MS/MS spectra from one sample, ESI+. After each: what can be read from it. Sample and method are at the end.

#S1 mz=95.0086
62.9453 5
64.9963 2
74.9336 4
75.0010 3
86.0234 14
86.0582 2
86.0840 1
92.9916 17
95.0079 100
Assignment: Neutral losses: HF to 75.0010. Formula: undetermined. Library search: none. RT 421 s.

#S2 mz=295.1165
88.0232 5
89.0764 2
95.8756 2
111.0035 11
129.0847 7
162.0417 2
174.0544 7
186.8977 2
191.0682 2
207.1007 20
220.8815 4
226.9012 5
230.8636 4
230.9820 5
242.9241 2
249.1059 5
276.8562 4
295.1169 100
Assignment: Tentative composition C13H20NaO6+. The call may need more than this one scan. RT 423 s.

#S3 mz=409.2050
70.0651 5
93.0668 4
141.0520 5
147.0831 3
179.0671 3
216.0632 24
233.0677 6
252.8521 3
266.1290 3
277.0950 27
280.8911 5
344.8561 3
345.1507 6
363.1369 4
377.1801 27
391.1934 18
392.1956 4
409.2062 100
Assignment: Neutral losses: H2O to 391.1934. Formula: undetermined. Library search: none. RT 426 s.

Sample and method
Sample origin: Mus musculus
Acquired on: 6545 Q-TOF LC/MS
Sample: latitude and longitude as deposited: 40.00 N, 83.02 W; health: ARDS model; treatment: sham (no EV treatment); extract: chloroform-methanol-water (1:3:1); material: bronchoalveolar lavage fluid
Project: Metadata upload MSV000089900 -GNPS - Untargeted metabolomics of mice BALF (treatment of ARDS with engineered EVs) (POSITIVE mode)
Keywords: BALF, Mouse, ARDS, Extracellular vesicles
MassIVE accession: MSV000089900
